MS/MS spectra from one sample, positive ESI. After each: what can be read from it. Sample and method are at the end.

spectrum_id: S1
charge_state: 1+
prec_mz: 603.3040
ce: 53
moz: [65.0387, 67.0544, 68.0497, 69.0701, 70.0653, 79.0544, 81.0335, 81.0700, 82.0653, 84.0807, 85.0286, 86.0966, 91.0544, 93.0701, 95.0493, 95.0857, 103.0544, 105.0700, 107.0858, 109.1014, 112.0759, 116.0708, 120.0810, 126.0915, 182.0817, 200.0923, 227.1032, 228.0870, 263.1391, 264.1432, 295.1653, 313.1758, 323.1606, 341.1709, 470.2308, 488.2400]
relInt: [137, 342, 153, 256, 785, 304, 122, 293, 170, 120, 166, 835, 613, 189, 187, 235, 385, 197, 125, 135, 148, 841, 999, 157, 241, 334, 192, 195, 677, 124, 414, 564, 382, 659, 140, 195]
Tentative composition C30H43N4O9+. Another ion of the same compound would help confirm this. (p = 0.74). Eluted at 4.4 min.
Peak formulas, by exact mass: 65.0387: C5H5+; 67.0544: C5H7+; 68.0497: C4H6N+; 69.0701: C5H9+; 70.0653: C4H8N+; 79.0544: C6H7+; 81.0335: C5H5O+; 81.0700: C6H9+; 82.0653: C5H8N+; 84.0807: C5H10N+; 85.0286: C4H5O2+; 86.0966: C5H12N+; 91.0544: C7H7+; 93.0701: C7H9+; 95.0493: C6H7O+; 95.0857: C7H11+; 103.0544: C8H7+; 105.0700: C8H9+; 107.0858: C8H11+; 109.1014: C8H13+; 112.0759: C6H10NO+; 116.0708: C5H10NO2+; 120.0810: C8H10N+; 126.0915: C7H12NO+; 182.0817: C9H12NO3+; 200.0923: C9H14NO4+; 227.1032: C10H15N2O4+; 228.0870: C10H14NO5+; 263.1391: C14H19N2O3+; 295.1653: C15H23N2O4+; 313.1758: C15H25N2O5+; 323.1606: C16H23N2O5+; 341.1709: C16H25N2O6+; 488.2400: C25H34N3O7+

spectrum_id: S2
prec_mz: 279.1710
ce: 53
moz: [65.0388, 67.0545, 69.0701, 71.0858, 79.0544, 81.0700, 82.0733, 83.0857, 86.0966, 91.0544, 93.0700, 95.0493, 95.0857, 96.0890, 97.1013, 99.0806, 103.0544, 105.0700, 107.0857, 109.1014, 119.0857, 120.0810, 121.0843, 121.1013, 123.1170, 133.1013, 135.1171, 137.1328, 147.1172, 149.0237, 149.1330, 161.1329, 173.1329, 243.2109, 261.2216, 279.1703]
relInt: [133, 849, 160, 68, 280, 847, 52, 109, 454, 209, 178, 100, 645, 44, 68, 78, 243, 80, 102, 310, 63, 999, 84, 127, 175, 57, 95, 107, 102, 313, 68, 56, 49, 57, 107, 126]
Candidate ion formulas, none certain: C15H23N2O3+ 0.86. The first would be C15H22N2O3 as [M+H]+. Assuming C15H23N2O3+: assigned ions: 173.1329 C13H17+, 161.1329 C12H17+, 149.1330 C11H17+, 149.0237 C8H5O3+, 147.1172 C11H15+, 137.1328 C10H17+, 135.1171 C10H15+, 133.1013 C10H13+, 123.1170 C9H15+, 121.1013 C9H13+, 120.0810 C8H10N+, 119.0857 C9H11+, 109.1014 C8H13+, 107.0857 C8H11+, 105.0700 C8H9+, 103.0544 C8H7+, 99.0806 C6H11O+, 97.1013 C7H13+, 95.0857 C7H11+, 95.0493 C6H7O+, 93.0700 C7H9+, 91.0544 C7H7+, 86.0966 C5H12N+, 83.0857 C6H11+, 81.0700 C6H9+, 79.0544 C6H7+, 71.0858 C5H11+, 69.0701 C5H9+, 67.0545 C5H7+, 65.0388 C5H5+. The spectrum may be mixed. Eluted at 4.4 min.

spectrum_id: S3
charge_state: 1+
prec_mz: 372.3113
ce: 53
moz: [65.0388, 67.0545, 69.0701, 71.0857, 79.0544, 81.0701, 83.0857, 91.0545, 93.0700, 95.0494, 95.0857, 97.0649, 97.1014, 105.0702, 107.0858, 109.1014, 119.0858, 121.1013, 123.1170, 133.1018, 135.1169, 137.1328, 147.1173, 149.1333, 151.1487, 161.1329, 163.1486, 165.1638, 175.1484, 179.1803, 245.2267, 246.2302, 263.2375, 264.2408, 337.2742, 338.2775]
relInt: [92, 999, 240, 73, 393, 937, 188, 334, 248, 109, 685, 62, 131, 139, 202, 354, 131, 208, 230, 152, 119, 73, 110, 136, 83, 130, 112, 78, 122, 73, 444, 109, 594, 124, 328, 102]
A weak lead: MG 18:2, C21H38O4, [M+NH4]+. (p = 0.51). Eluted at 4.4 min.
Peak formulas, by exact mass: 65.0388: C5H5+; 67.0545: C5H7+; 69.0701: C5H9+; 71.0857: C5H11+; 79.0544: C6H7+; 81.0701: C6H9+; 83.0857: C6H11+; 91.0545: C7H7+; 93.0700: C7H9+; 95.0494: C6H7O+; 95.0857: C7H11+; 97.0649: C6H9O+; 97.1014: C7H13+; 105.0702: C8H9+; 107.0858: C8H11+; 109.1014: C8H13+; 119.0858: C9H11+; 121.1013: C9H13+; 123.1170: C9H15+; 133.1018: C10H13+; 135.1169: C10H15+; 137.1328: C10H17+; 147.1173: C11H15+; 149.1333: C11H17+; 151.1487: C11H19+; 161.1329: C12H17+; 163.1486: C12H19+; 165.1638: C12H21+; 175.1484: C13H19+; 179.1803: C13H23+; 245.2267: C18H29+; 263.2375: C18H31O+; 337.2742: C21H37O3+ loss of H2O + NH3

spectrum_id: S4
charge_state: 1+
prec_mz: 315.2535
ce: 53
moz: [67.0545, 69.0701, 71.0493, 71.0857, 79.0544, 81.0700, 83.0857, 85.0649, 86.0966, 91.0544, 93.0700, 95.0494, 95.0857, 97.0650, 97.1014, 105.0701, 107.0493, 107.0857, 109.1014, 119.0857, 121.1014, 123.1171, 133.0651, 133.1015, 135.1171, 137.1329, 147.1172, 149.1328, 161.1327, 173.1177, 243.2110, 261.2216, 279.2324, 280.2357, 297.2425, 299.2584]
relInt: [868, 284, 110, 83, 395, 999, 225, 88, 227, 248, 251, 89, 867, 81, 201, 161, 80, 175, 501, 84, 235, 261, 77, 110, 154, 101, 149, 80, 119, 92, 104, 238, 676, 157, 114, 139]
Neutral losses: H2O to 297.2425, 2 H2O to 279.2324, 3 H2O to 261.2216. Fragments with one fitting formula: 173.1177 C9H17O3+, 137.1329 C10H17+, 123.1171 C9H15+, 109.1014 C8H13+, 107.0857 C8H11+, 107.0493 C7H7O+, 105.0701 C8H9+, 97.1014 C7H13+, 97.0650 C6H9O+, 95.0857 C7H11+, 95.0494 C6H7O+, 93.0700 C7H9+, 91.0544 C7H7+, 86.0966 C5H12N+, 85.0649 C5H9O+, 83.0857 C6H11+, 81.0700 C6H9+, 79.0544 C6H7+, 71.0857 C5H11+, 71.0493 C4H7O+, 69.0701 C5H9+, 67.0545 C5H7+. Eluted at 4.4 min.

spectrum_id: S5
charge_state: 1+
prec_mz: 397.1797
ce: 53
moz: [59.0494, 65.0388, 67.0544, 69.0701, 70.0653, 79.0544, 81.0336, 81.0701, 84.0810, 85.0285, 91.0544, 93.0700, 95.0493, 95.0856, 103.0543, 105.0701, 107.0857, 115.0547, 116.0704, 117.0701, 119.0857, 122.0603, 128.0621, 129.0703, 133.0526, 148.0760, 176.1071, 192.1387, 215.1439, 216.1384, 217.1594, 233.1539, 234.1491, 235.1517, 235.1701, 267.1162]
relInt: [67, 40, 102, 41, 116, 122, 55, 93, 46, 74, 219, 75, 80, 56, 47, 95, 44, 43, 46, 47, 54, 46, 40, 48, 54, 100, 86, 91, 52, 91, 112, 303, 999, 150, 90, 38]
Candidate ion formulas, none certain: C19H29N2O5S+ 0.83. Assuming C19H29N2O5S+: peaks explained: 235.1701 C15H23O2+, 234.1491 C14H20NO2+, 233.1539 C15H21O2+, 217.1594 C15H21O+, 216.1384 C14H18NO+, 215.1439 C15H19O+, 192.1387 C12H18NO+, 176.1071 C11H14NO+, 148.0760 C9H10NO+, 129.0703 C10H9+, 122.0603 C7H8NO+, 119.0857 C9H11+, 117.0701 C9H9+, 116.0704 C5H10NO2+, 115.0547 C9H7+, 107.0857 C8H11+, 105.0701 C8H9+, 103.0543 C8H7+, 95.0856 C7H11+, 95.0493 C6H7O+, 93.0700 C7H9+, 91.0544 C7H7+, 85.0285 C4H5O2+, 84.0810 C5H10N+, 81.0701 C6H9+, 81.0336 C5H5O+, 79.0544 C6H7+, 70.0653 C4H8N+, 69.0701 C5H9+, 67.0544 C5H7+, 65.0388 C5H5+, 59.0494 C3H7O+. Eluted at 4.4 min.

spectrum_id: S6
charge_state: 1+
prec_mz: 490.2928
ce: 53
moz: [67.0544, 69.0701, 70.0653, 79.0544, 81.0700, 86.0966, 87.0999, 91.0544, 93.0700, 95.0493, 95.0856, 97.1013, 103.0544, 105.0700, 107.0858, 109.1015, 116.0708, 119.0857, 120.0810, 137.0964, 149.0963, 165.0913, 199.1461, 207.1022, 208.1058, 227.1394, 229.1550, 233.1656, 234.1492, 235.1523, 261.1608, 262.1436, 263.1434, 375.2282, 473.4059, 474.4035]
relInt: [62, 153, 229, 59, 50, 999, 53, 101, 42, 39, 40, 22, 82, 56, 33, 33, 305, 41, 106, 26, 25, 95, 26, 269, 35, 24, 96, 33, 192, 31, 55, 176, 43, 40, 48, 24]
Ion C26H40N3O6+, likely [M+H]+ of C26H39N3O6; structure open. Likely class: Carboxylic acids and derivatives. (p = 0.80). Eluted at 4.4 min.
Peak formulas, by exact mass: 67.0544: C5H7+; 69.0701: C5H9+; 70.0653: C4H8N+; 79.0544: C6H7+; 81.0700: C6H9+; 86.0966: C5H12N+; 91.0544: C7H7+; 93.0700: C7H9+; 95.0856: C7H11+; 103.0544: C8H7+; 105.0700: C8H9+; 116.0708: C5H10NO2+; 119.0857: C9H11+; 120.0810: C8H10N+; 165.0913: C10H13O2+; 207.1022: C12H15O3+; 229.1550: C11H21N2O3+; 234.1492: C14H20NO2+; 261.1608: C15H21N2O2+; 262.1436: C15H20NO3+; 263.1434: C19H19O+

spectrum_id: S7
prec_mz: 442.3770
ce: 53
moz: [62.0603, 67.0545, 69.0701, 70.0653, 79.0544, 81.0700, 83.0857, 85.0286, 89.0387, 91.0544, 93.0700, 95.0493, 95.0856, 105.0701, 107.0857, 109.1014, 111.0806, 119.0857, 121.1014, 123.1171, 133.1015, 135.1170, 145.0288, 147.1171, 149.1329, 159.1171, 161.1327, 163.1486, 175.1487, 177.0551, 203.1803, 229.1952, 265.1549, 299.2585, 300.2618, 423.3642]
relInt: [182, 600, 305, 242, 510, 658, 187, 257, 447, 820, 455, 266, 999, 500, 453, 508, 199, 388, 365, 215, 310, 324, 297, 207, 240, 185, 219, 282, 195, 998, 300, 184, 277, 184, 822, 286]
Fragments with one fitting formula: 163.1486 C12H19+, 161.1327 C12H17+, 159.1171 C12H15+, 149.1329 C11H17+, 147.1171 C11H15+, 135.1170 C10H15+, 133.1015 C10H13+, 123.1171 C9H15+, 121.1014 C9H13+, 119.0857 C9H11+, 111.0806 C7H11O+, 109.1014 C8H13+, 107.0857 C8H11+, 105.0701 C8H9+, 95.0856 C7H11+, 95.0493 C6H7O+, 93.0700 C7H9+, 91.0544 C7H7+, 89.0387 C7H5+, 85.0286 C4H5O2+, 83.0857 C6H11+, 81.0700 C6H9+, 79.0544 C6H7+, 70.0653 C4H8N+, 69.0701 C5H9+, 67.0545 C5H7+, 62.0603 C2H8NO+. The spectrum may be mixed. Eluted at 4.4 min.

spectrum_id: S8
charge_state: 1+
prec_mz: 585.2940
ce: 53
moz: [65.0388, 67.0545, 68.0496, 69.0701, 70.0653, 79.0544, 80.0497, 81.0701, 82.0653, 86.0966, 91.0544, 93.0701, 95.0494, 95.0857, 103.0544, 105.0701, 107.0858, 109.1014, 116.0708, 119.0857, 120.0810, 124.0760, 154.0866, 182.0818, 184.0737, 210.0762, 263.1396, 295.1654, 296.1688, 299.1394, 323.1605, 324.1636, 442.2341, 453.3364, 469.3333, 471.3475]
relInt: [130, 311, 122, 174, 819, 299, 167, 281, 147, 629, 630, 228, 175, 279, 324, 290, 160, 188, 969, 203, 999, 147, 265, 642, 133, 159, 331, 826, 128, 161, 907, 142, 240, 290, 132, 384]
Fragments with one fitting formula: 154.0866 C8H12NO2+, 124.0760 C7H10NO+, 120.0810 C8H10N+, 119.0857 C9H11+, 116.0708 C5H10NO2+, 109.1014 C8H13+, 107.0858 C8H11+, 105.0701 C8H9+, 103.0544 C8H7+, 95.0857 C7H11+, 95.0494 C6H7O+, 93.0701 C7H9+, 91.0544 C7H7+, 86.0966 C5H12N+, 82.0653 C5H8N+, 81.0701 C6H9+, 80.0497 C5H6N+, 79.0544 C6H7+, 70.0653 C4H8N+, 69.0701 C5H9+, 68.0496 C4H6N+, 67.0545 C5H7+, 65.0388 C5H5+. Eluted at 4.5 min.

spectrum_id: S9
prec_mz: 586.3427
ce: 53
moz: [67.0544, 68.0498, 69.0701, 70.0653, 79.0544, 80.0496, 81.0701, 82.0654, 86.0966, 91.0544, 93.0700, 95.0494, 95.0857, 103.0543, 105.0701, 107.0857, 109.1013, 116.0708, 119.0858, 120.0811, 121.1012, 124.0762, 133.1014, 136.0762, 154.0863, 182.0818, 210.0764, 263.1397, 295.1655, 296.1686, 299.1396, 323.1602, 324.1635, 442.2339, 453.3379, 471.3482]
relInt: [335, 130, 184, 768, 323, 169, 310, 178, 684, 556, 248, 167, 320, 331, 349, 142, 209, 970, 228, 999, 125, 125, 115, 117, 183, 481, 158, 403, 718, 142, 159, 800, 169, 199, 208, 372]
Fragments with one fitting formula: 154.0863 C8H12NO2+, 136.0762 C8H10NO+, 133.1014 C10H13+, 124.0762 C7H10NO+, 121.1012 C9H13+, 120.0811 C8H10N+, 119.0858 C9H11+, 116.0708 C5H10NO2+, 109.1013 C8H13+, 107.0857 C8H11+, 105.0701 C8H9+, 103.0543 C8H7+, 95.0857 C7H11+, 95.0494 C6H7O+, 93.0700 C7H9+, 91.0544 C7H7+, 86.0966 C5H12N+, 82.0654 C5H8N+, 81.0701 C6H9+, 80.0496 C5H6N+, 79.0544 C6H7+, 70.0653 C4H8N+, 69.0701 C5H9+, 68.0498 C4H6N+, 67.0544 C5H7+. Eluted at 4.5 min.

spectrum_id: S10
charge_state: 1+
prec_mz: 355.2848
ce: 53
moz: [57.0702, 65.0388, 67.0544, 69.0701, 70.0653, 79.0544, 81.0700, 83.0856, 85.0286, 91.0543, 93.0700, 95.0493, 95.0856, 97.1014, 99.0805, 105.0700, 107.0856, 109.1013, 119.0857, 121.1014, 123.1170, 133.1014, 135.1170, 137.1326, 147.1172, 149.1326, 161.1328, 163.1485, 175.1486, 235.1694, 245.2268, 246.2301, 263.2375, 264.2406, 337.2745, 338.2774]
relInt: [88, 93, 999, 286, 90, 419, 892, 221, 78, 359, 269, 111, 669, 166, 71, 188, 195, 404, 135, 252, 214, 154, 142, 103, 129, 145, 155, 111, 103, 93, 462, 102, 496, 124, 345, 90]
Ion C21H39O4+, likely [M+H]+ of C21H38O4; structure open. (p = 0.96). Eluted at 4.5 min.
Peak formulas, by exact mass: 57.0702: C4H9+; 65.0388: C5H5+; 67.0544: C5H7+; 69.0701: C5H9+; 79.0544: C6H7+; 81.0700: C6H9+; 83.0856: C6H11+; 85.0286: C4H5O2+; 91.0543: C7H7+; 93.0700: C7H9+; 95.0493: C6H7O+; 95.0856: C7H11+; 97.1014: C7H13+; 99.0805: C6H11O+; 105.0700: C8H9+; 107.0856: C8H11+; 109.1013: C8H13+; 119.0857: C9H11+; 121.1014: C9H13+; 123.1170: C9H15+; 133.1014: C10H13+; 135.1170: C10H15+; 137.1326: C10H17+; 147.1172: C11H15+; 149.1326: C11H17+; 161.1328: C12H17+; 163.1485: C12H19+; 175.1486: C13H19+; 245.2268: C18H29+; 263.2375: C18H31O+ loss of C3H8O3; 337.2745: C21H37O3+ loss of H2O

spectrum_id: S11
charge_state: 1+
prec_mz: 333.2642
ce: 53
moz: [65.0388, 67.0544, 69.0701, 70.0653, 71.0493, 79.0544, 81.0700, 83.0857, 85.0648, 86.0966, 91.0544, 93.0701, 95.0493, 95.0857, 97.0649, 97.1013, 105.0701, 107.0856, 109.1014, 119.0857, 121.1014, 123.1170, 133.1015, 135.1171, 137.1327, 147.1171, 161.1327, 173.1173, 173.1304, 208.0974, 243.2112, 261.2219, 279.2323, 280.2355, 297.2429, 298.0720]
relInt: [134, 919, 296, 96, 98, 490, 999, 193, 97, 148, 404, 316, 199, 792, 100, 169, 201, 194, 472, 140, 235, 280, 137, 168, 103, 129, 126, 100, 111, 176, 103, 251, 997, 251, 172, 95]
Neutral losses: 3 H2O to 279.2323. Fragments with one fitting formula: 173.1173 C9H17O3+, 133.1015 C10H13+, 123.1170 C9H15+, 121.1014 C9H13+, 119.0857 C9H11+, 109.1014 C8H13+, 107.0856 C8H11+, 105.0701 C8H9+, 97.1013 C7H13+, 97.0649 C6H9O+, 95.0857 C7H11+, 95.0493 C6H7O+, 93.0701 C7H9+, 91.0544 C7H7+, 86.0966 C5H12N+, 85.0648 C5H9O+, 83.0857 C6H11+, 81.0700 C6H9+, 79.0544 C6H7+, 71.0493 C4H7O+, 70.0653 C4H8N+, 69.0701 C5H9+, 67.0544 C5H7+, 65.0388 C5H5+. The spectrum may be mixed. Eluted at 4.5 min.

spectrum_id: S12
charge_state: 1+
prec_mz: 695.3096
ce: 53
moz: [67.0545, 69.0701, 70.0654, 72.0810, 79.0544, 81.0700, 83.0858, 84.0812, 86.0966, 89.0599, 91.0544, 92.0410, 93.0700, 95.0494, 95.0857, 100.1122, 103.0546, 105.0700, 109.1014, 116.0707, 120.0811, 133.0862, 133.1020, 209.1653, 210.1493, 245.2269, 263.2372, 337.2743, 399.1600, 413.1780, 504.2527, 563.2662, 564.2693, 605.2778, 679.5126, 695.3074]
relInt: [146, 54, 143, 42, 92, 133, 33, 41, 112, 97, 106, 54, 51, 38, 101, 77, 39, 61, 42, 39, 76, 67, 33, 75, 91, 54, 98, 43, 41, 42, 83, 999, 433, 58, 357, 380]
Neutral losses: C5H8O4 to 563.2662. Fragments with one fitting formula: 133.0862 C6H13O3+, 120.0811 C8H10N+, 105.0700 C8H9+, 100.1122 C6H14N+, 95.0857 C7H11+, 93.0700 C7H9+, 91.0544 C7H7+, 89.0599 C4H9O2+, 86.0966 C5H12N+, 81.0700 C6H9+, 79.0544 C6H7+, 70.0654 C4H8N+, 69.0701 C5H9+, 67.0545 C5H7+. Eluted at 4.5 min.

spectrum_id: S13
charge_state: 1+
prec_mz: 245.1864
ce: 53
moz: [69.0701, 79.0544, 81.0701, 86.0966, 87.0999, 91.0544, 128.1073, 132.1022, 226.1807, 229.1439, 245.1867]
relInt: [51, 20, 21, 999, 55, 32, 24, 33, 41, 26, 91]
[M+H]+ of C12H24N2O3; a weak lead is H-Leu-Ile-OH, CCC(C)C(NC(=O)C(N)CC(C)C)C(=O)O or something close to it. Likely class: Carboxylic acids and derivatives. (p = 0.51). Eluted at 4.6 min.
Structure candidates for C12H24N2O3 [M+H]+, most likely first: 6% Isoleucylisoleucine, CCC(C)C(N)C(=O)NC(C(=O)O)C(C)CC; 5% Leucylleucine, CC(C)CC(N)C(=O)NC(CC(C)C)C(=O)O; 5% H-Leu-Ile-OH, CCC(C)C(NC(=O)C(N)CC(C)C)C(=O)O; 4% H-Ile-Leu-OH, CCC(C)C(N)C(=O)NC(CC(C)C)C(=O)O; 80% something else
Peak formulas, by exact mass: 69.0701: C5H9+; 86.0966: C5H12N+; 245.1867: C12H25N2O3+ precursor

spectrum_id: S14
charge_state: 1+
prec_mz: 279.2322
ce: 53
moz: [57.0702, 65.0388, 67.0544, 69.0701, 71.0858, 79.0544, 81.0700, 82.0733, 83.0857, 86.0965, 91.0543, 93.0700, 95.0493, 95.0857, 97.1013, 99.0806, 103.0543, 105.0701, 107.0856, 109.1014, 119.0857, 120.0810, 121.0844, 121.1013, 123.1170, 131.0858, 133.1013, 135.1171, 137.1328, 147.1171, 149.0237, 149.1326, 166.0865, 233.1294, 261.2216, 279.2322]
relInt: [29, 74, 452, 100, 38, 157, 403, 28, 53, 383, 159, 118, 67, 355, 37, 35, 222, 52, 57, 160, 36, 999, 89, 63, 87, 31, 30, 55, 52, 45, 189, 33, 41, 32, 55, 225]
Fragments with one fitting formula: 137.1328 C10H17+, 135.1171 C10H15+, 123.1170 C9H15+, 121.1013 C9H13+, 109.1014 C8H13+, 107.0856 C8H11+, 105.0701 C8H9+, 95.0857 C7H11+, 95.0493 C6H7O+, 93.0700 C7H9+, 91.0543 C7H7+, 86.0965 C5H12N+, 83.0857 C6H11+, 81.0700 C6H9+, 79.0544 C6H7+, 69.0701 C5H9+, 67.0544 C5H7+, 65.0388 C5H5+. The spectrum may be mixed. Eluted at 4.6 min.

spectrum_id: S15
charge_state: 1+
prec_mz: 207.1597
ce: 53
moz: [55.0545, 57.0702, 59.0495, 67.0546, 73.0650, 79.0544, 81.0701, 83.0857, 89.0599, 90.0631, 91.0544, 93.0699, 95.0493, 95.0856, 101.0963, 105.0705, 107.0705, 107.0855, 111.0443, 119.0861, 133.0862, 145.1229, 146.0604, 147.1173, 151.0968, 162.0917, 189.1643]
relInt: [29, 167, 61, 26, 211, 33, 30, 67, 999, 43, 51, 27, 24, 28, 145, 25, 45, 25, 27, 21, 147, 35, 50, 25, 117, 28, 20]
Tentatively Triethylene glycol monobutyl ether, CCCCOCCOCCOCCO (C10H22O4, [M+H]+). Likely class: Organooxygen compounds. (p = 0.69). Eluted at 4.6 min.
Structure candidates for C10H22O4 [M+H]+, most likely first: 69% Triethylene glycol monobutyl ether, CCCCOCCOCCOCCO; 31% something else
Peak formulas, by exact mass: 57.0702: C4H9+; 59.0495: C3H7O+; 73.0650: C4H9O+; 83.0857: C6H11+; 89.0599: C4H9O2+; 91.0544: C7H7+; 101.0963: C6H13O+; 107.0705: C4H11O3+; 133.0862: C6H13O3+ loss of C4H10O; 151.0968: C6H15O4+ loss of C4H8

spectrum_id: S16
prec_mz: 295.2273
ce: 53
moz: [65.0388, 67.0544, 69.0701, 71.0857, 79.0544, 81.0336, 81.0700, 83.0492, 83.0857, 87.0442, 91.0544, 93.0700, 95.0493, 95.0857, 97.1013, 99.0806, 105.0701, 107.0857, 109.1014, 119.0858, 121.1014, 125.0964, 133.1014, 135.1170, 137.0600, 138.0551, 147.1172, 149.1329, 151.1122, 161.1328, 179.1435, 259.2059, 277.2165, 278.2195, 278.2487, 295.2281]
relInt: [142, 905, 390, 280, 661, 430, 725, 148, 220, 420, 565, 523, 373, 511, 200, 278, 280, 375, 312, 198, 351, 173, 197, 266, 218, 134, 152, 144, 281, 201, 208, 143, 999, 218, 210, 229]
Neutral losses: H2O to 277.2165, 2 H2O to 259.2059. Fragments with one fitting formula: 161.1328 C12H17+, 151.1122 C10H15O+, 149.1329 C11H17+, 147.1172 C11H15+, 137.0600 C8H9O2+, 135.1170 C10H15+, 133.1014 C10H13+, 125.0964 C8H13O+, 121.1014 C9H13+, 119.0858 C9H11+, 109.1014 C8H13+, 107.0857 C8H11+, 105.0701 C8H9+, 99.0806 C6H11O+, 97.1013 C7H13+, 95.0857 C7H11+, 95.0493 C6H7O+, 93.0700 C7H9+, 91.0544 C7H7+, 87.0442 C4H7O2+, 83.0857 C6H11+, 83.0492 C5H7O+, 81.0700 C6H9+, 81.0336 C5H5O+, 79.0544 C6H7+, 71.0857 C5H11+, 69.0701 C5H9+, 67.0544 C5H7+, 65.0388 C5H5+. Eluted at 4.6 min.

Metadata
Study organism: Mus musculus
Instrument: Thermo Q Exactive Orbitrap
Preparation in this study: Stool homogenized in 50% acetonitrile, extracted with cold methanol containing labelled internal standards; 10 uL injected on HILIC (ZIC-pHILIC) LC-MS, Q Exactive Orbitrap, full scan with polarity switching, 85-1275 m/z; IDEOM processing.
Study design: Germ-free NOD mice were colonized with stool microbiota from human trial participants who did or did not respond to short-chain fatty acid biotherapy. Stool metabolomes of the pups were compared between mice receiving responder and non-responder microbiota.
This injection: material: Feces; chromatography: HILIC; Merck SeQuant ZIC-pHILIC (150 x 2.1mm,5um)
Data set: Human to mouse microbiota transfer model demonstrates disease-modifying effects of the short-chain fatty acid biotherapy modified microbiota
